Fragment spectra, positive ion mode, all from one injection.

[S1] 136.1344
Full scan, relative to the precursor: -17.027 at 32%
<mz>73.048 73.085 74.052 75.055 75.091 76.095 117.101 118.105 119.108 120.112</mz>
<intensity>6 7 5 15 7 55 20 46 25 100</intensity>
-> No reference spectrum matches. Formula: undetermined. Losses from the precursor: NH3 to 119.108. RT = 12.7 min Energy setting: 30.

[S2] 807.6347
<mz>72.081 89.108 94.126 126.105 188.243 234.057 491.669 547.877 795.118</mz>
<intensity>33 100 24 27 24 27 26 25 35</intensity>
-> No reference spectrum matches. Formula: undetermined. Low-mass fragments fit 89.108 C4H13N2+, 72.081 C4H10N+. RT = 12.7 min Energy setting: 30.

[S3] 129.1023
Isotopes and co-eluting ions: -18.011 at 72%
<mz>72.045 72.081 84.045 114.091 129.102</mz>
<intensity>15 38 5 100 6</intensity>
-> C6H13N2O+; most likely C6H12N2O as [M+H]+. No structure assigned. RT = 12.8 min Energy setting: 30.

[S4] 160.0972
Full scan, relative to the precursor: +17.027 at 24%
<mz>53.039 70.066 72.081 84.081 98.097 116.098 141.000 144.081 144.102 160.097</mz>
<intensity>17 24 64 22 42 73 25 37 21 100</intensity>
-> Tentative composition C7H14NO3+. RT = 12.8 min Energy setting: 30.

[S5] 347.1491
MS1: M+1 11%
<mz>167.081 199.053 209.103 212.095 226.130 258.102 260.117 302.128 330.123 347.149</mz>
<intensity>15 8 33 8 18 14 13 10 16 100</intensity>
<label>"C8H11N2O2+ (C4H12N4O2S lost)" "C8H11N2O2S+ (C4H12N4O2 lost)" "C9H13N4O2+ (C3H10N2O2S lost)" "C7H18NO4S+ (C5H5N5 lost)" "C9H16N5O2+ (C3H7NO2S lost)" "C9H16N5O2S+ (C3H7NO2 lost)" "C9H18N5O2S+ (C3H5NO2 lost)" "C11H20N5O3S+ (CH3NO lost)" "C12H20N5O4S+ (NH3 lost)" "C12H23N6O4S+ (precursor)"</label>
-> C12H23N6O4S+; most likely C12H22N6O4S as [M+H]+. No structure assigned. RT = 12.9 min Energy setting: 30.

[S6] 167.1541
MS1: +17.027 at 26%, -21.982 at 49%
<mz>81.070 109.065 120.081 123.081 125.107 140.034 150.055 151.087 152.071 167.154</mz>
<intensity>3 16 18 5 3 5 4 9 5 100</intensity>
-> Tentative composition C10H19N2+. This ion alone may not settle the call. RT = 12.9 min Energy setting: 30.

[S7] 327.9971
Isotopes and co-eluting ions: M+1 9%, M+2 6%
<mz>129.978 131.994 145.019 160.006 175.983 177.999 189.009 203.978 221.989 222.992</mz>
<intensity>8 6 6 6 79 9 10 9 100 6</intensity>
<label>"" "" "" "C5H6NO3S+ (C4H8O3S2 lost)" "C5H6NO2S2+ (C4H8O4S lost)" "C5H8NO2S2+ (C4H6O4S lost)" "C6H7NO4S+•" "C6H6NO3S2+ (C3H8O3S lost)" "C6H8NO4S2+ (C3H6O2S lost)" ""</label>
-> Tentative composition C9H14NO6S3+. RT = 12.9 min Energy setting: 30.

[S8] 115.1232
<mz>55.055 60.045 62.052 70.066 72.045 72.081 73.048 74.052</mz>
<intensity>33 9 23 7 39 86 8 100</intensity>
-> C6H15N2+; most likely C6H14N2 as [M+H]+. No structure assigned. The spectrum may be mixed. RT = 12.9 min Energy setting: 30.

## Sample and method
Organism: Mus musculus gut microbiota
MS platform: Thermo Q Exactive Orbitrap
Material: culture medium of fecal microbiota
Treatment: 13C-inulin
Method: HILIC positive mode
Time: 24 h
Dose: 4 g/L
Sample: matrix: Media
Title: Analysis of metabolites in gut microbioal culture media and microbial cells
